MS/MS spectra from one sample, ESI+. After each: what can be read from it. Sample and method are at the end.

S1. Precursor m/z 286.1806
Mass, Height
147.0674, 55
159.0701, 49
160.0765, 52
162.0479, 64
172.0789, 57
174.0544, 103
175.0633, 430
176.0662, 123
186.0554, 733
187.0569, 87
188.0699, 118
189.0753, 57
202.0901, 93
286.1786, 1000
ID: Reads as calcium adduct ion (CaC15H29NNa+). Observed at 5.2 min.

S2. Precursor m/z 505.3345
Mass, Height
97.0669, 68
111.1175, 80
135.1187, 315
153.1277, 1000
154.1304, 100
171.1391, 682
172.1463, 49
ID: Likely Rha-C10-C10, CCCCCCCC(CC(=O)O)OC(=O)CC(CCCCCCC)OC1OC(C)C(O)C(O)C1O or a close isomer (C26H48O9, [M+H]+). Class: Fatty Acyls. Observed at 5.2 min.
Assigned peaks: 111.1175 C8H15+; 135.1187 C10H15+; 153.1277 C10H17O+; 171.1391 C10H19O2+
Candidates for C26H48O9 [M+H]+, with the chance of each: Rha-C10-C10, CCCCCCCC(CC(=O)O)OC(=O)CC(CCCCCCC)OC1OC(C)C(O)C(O)C1O, p=0.78; none of these, p=0.22

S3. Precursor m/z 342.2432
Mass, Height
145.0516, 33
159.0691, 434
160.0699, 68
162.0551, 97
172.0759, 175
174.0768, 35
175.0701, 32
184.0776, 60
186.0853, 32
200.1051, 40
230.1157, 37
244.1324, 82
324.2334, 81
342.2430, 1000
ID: Likely formula C22H31NO2 ([M+H]+, ion C22H32NO2+). Observed at 5.2 min.
Assigned peaks: 162.0551 C9H8NO2+; 172.0759 C11H10NO+; 184.0776 C12H10NO+; 200.1051 C13H14NO+; 230.1157 C14H16NO2+; 244.1324 C15H18NO2+; 324.2334 C22H30NO+; 342.2430 C22H32NO2+ precursor
Candidates for C22H31NO2 [M+H]+, with the chance of each: CCCCCCC=CCCCCCc1cc(O)c2ccccc2[n+]1[O-] (in silico), p=0.16; none of these, p=0.84

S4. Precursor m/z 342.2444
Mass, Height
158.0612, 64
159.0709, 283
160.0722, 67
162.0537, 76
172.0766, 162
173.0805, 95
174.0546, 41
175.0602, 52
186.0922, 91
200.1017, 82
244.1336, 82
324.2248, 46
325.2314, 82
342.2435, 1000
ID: Ion formula probably C22H32NO2+. A better scan would help confirm this. Observed at 5.2 min.

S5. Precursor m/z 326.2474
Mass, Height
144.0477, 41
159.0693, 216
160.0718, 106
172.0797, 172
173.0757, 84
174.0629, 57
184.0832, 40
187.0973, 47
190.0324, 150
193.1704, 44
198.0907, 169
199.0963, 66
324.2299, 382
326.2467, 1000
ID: Ion formula probably C22H32NO+. Observed at 5.2 min.

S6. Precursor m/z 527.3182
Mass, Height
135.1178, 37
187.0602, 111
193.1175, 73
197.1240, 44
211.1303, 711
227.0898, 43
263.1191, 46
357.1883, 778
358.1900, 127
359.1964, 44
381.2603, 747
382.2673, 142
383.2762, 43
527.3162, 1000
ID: Likely Rha-C10-C10, CCCCCCCC(CC(=O)O)OC(=O)CC(CCCCCCC)OC1OC(C)C(O)C(O)C1O or a close isomer (C26H48O9, [M+Na]+). Class: Fatty Acyls. Observed at 5.2 min.
Assigned peaks: 135.1178 C10H15+; 187.0602 C8H11O5+; 211.1303 C10H20NaO3+; 381.2603 C20H38NaO5+; 527.3162 C26H48NaO9+ precursor
Candidates for C26H48O9 [M+Na]+, with the chance of each: Rha-C10-C10, CCCCCCCC(CC(=O)O)OC(=O)CC(CCCCCCC)OC1OC(C)C(O)C(O)C1O, p=0.78; none of these, p=0.22

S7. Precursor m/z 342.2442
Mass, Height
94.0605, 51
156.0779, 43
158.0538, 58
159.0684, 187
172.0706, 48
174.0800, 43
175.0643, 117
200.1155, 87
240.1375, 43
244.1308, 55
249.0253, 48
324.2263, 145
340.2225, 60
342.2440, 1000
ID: Ion formula probably C22H32NO2+. A better scan would help confirm this. Observed at 5.2 min.

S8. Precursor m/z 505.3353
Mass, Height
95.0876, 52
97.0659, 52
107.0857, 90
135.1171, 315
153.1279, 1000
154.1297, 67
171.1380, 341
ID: Likely Rha-C10-C10, CCCCCCCC(CC(=O)O)OC(=O)CC(CCCCCCC)OC1OC(C)C(O)C(O)C1O or a close isomer (C26H48O9, [M+H]+). Class: Fatty Acyls. Observed at 5.2 min.
Assigned peaks: 97.0659 C6H9O+; 107.0857 C8H11+; 135.1171 C10H15+; 153.1279 C10H17O+; 171.1380 C10H19O2+
Candidates for C26H48O9 [M+H]+, with the chance of each: Rha-C10-C10, CCCCCCCC(CC(=O)O)OC(=O)CC(CCCCCCC)OC1OC(C)C(O)C(O)C1O, p=0.79; none of these, p=0.21

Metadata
Organism: Pseudomonas aeruginosa
Instrument: microTOF LC
Extract: ethyl acetate/methanol
Strain: PA14
Genotype: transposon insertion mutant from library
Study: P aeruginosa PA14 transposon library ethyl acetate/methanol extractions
Tags: proteomics
